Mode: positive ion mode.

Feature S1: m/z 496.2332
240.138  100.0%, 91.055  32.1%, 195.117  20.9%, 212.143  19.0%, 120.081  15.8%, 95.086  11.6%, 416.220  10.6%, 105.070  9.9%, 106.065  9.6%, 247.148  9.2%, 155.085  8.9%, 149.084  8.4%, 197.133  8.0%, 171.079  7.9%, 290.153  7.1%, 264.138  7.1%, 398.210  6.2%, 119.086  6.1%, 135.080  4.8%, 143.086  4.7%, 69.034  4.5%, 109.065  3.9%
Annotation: [M+H]+ of C28H33NO7; probably Cytochalasine, CC1CC=CC2C3OC3(C)C(C)C3C(Cc4ccccc4)NC(=O)C23OC(=O)OC=CC(C)(O)C1=O or a near isomer. (p = 0.83). Retention 3.2 min.
Chance of each structure for C28H33NO7 [M+H]+: CC1=C(C)C2C(Cc3ccccc3)NC(=O)C23OC(=O)OC=CC(C)(O)C(=O)C(C)CC=CC3C1O 0.22 | Cytochalasine, CC1CC=CC2C3OC3(C)C(C)C3C(Cc4ccccc4)NC(=O)C23OC(=O)OC=CC(C)(O)C1=O 0.13 | something else 0.65
Assigned peaks: 69.034 C4H5O+ | 91.055 C7H7+ | 95.086 C7H11+ | 105.070 C8H9+ | 106.065 C7H8N+ | 119.086 C9H11+ | 120.081 C8H10N+ | 135.080 C9H11O+ | 143.086 C11H11+ | 155.085 C12H11+ | 195.117 C15H15+ | 197.133 C15H17+ | 212.143 C15H18N+ | 240.138 C16H18NO+ | 247.148 C19H19+ | 264.138 C18H18NO+ | 416.220 C24H32O6+•

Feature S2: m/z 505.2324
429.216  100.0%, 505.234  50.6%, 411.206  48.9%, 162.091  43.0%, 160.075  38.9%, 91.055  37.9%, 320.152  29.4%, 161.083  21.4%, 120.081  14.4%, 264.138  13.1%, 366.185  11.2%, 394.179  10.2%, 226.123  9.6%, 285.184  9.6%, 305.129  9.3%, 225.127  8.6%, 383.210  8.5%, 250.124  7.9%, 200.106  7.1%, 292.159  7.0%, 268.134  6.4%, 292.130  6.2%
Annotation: Tentative composition C29H33N2O6+. (p = 0.63). Retention 3.2 min.
Assigned peaks: 91.055 C7H7+ | 120.081 C8H10N+ | 160.075 C10H10NO+ | 161.083 C10H11NO+• | 162.091 C10H12NO+ | 226.123 C15H16NO+ | 250.124 C17H16NO+ | 264.138 C18H18NO+ | 268.134 C17H18NO2+ | 305.129 C19H17N2O2+ | 320.152 C20H20N2O2+• | 366.185 C26H24NO+ | 394.179 C24H26O5+• | 411.206 C27H27N2O2+ | 505.234 C29H33N2O6+ (precursor)

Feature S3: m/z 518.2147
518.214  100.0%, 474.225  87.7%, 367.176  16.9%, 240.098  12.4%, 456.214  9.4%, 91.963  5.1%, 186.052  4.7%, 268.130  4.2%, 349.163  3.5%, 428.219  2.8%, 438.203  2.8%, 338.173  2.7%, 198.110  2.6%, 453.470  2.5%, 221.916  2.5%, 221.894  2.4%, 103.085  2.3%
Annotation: [M+Na]+ of C28H33NO7; a weak lead is Cytochalasine, CC1CC=CC2C3OC3(C)C(C)C3C(Cc4ccccc4)NC(=O)C23OC(=O)OC=CC(C)(O)C1=O or something close to it. (p = 0.66). Retention 3.3 min.
Chance of each structure for C28H33NO7 [M+Na]+: Cytochalasine, CC1CC=CC2C3OC3(C)C(C)C3C(Cc4ccccc4)NC(=O)C23OC(=O)OC=CC(C)(O)C1=O 0.37 | CC1=C2C(Cc3ccccc3)NC(=O)C23OC(=O)OC=CC(C)(O)C(=O)C(C)CC=CC3C(O)C1C 0.09 | Phenochalasin A, CC1=CC2C=CCC(C)C(=O)C(C)(O)C=COC(=O)OC23C(=O)NC(Cc2ccc(O)cc2)C3C1C 0.07 | CC1C=COC(=O)OC23C(=O)NC(Cc4ccc(O)cc4)C2C(C)C2(C)OC2C3C=CCC(C)C1=O (in silico) 0.03 | something else 0.44
Assigned peaks: 349.163 C17H26NaO6+ | 367.176 C19H27O7+ | 456.214 C27H31NNaO4+ | 474.225 C27H33NNaO5+ | 518.214 C28H33NNaO7+ (precursor)

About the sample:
Species: Solanum tuberosum
Acquired on: Orbitrap
Sample: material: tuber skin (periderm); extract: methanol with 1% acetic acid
